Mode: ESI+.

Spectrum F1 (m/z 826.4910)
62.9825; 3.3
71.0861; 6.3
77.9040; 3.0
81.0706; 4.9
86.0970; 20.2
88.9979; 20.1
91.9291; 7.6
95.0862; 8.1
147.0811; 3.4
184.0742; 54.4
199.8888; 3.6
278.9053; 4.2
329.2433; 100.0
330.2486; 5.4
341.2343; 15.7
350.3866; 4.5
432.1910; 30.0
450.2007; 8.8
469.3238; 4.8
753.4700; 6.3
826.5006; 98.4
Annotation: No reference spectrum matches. Formula: undetermined. Fragments with one fitting formula: 95.0862 C7H11+, 86.0970 C5H12N+, 71.0861 C5H11+. It comes off at 6.7 min.

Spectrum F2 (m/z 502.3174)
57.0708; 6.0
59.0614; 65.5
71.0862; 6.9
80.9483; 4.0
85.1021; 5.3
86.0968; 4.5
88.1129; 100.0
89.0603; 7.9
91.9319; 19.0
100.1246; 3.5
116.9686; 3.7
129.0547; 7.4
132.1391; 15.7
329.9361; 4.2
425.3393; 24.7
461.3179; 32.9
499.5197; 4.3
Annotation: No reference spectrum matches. Formula: undetermined. Fragments with one fitting formula: 132.1391 C7H18NO+, 89.0603 C4H9O2+, 88.1129 C5H14N+, 85.1021 C6H13+, 71.0862 C5H11+, 59.0614 C2H7N2+, 57.0708 C4H9+. It comes off at 9.9 min.

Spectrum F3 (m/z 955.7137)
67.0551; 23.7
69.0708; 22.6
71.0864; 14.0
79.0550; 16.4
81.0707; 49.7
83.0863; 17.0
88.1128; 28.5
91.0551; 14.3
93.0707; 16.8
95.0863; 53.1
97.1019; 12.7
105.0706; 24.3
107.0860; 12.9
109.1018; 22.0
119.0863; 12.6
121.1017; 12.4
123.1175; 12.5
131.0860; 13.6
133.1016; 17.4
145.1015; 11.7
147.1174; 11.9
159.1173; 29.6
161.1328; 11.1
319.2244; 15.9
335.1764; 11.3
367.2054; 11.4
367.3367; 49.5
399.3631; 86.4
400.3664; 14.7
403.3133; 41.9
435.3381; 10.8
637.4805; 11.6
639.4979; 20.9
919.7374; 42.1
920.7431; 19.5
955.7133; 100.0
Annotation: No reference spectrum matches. Formula: undetermined. Precursor loses HCl to 919.7374. Fragments with one fitting formula: 159.1173 C12H15+, 147.1174 C11H15+, 145.1015 C11H13+, 133.1016 C10H13+, 131.0860 C10H11+, 123.1175 C9H15+, 121.1017 C9H13+, 119.0863 C9H11+, 109.1018 C8H13+, 107.0860 C8H11+, 105.0706 C8H9+, 97.1019 C7H13+, 95.0863 C7H11+, 93.0707 C7H9+, 91.0551 C7H7+, 88.1128 C5H14N+, 83.0863 C6H11+, 81.0707 C6H9+, 79.0550 C6H7+, 71.0864 C5H11+, 69.0708 C5H9+, 67.0551 C5H7+. Commonly read as 91.0551 (benzyl or tropylium), though other structures fit. It comes off at 14.8 min.

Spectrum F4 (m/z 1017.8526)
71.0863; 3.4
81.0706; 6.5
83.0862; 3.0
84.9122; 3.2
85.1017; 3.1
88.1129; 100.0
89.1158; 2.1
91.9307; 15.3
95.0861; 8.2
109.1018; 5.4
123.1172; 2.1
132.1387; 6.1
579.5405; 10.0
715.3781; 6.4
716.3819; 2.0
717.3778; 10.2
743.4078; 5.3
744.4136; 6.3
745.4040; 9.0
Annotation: Best ion formula, uncertain: C65H113N2O6+. Another ion of the same compound would help confirm this. It comes off at 16.3 min.
Peaks:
579.5405 = C37H71O4+
132.1387 = C7H18NO+
109.1018 = C8H13+
95.0861 = C7H11+
88.1129 = C5H14N+
81.0706 = C6H9+

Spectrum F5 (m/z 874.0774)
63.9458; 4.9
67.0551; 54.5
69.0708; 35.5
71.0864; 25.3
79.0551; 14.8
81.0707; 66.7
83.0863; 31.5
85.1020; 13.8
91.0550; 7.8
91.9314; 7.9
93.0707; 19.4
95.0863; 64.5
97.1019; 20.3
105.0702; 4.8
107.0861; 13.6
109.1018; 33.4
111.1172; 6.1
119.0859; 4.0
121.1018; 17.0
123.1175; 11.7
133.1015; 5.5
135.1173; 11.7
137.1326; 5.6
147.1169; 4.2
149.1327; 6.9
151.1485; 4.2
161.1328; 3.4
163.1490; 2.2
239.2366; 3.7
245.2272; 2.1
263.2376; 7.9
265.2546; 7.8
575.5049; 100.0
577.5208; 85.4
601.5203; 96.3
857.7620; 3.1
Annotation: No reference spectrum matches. Formula: undetermined. Fragments with one fitting formula: 135.1173 C10H15+, 133.1015 C10H13+, 123.1175 C9H15+, 121.1018 C9H13+, 111.1172 C8H15+, 109.1018 C8H13+, 107.0861 C8H11+, 97.1019 C7H13+, 95.0863 C7H11+, 93.0707 C7H9+, 91.0550 C7H7+, 85.1020 C6H13+, 83.0863 C6H11+, 81.0707 C6H9+, 79.0551 C6H7+, 71.0864 C5H11+, 69.0708 C5H9+, 67.0551 C5H7+. It comes off at 16.5 min.

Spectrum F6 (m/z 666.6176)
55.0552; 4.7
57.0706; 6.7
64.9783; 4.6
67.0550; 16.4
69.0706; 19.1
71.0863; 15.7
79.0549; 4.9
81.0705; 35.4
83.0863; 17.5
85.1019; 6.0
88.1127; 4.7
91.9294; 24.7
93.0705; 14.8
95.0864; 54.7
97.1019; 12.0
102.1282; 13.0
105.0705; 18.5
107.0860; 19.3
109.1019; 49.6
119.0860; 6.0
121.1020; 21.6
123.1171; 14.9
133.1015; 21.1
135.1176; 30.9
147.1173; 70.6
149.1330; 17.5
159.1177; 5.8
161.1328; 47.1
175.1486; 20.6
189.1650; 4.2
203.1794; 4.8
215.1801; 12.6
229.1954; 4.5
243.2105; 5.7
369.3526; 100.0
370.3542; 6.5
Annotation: Ion formula C45H80NO2+; adduct and structure open. Likely class: Steroids and steroid derivatives. This scan alone may not settle the call. It comes off at 18.2 min.
Peaks:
369.3526 = C27H45+
243.2105 = C18H27+
229.1954 = C17H25+
215.1801 = C16H23+
203.1794 = C15H23+
189.1650 = C14H21+
175.1486 = C13H19+
161.1328 = C12H17+
159.1177 = C12H15+
149.1330 = C11H17+
147.1173 = C11H15+
135.1176 = C10H15+
133.1015 = C10H13+
123.1171 = C9H15+
121.1020 = C9H13+
119.0860 = C9H11+
109.1019 = C8H13+
107.0860 = C8H11+
105.0705 = C8H9+
97.1019 = C7H13+
95.0864 = C7H11+
93.0705 = C7H9+
85.1019 = C6H13+
83.0863 = C6H11+
81.0705 = C6H9+
79.0549 = C6H7+
71.0863 = C5H11+
69.0706 = C5H9+
67.0550 = C5H7+
57.0706 = C4H9+
55.0552 = C4H7+

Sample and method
Source: Homo sapiens
Instrument: Q-Exactive
Preparation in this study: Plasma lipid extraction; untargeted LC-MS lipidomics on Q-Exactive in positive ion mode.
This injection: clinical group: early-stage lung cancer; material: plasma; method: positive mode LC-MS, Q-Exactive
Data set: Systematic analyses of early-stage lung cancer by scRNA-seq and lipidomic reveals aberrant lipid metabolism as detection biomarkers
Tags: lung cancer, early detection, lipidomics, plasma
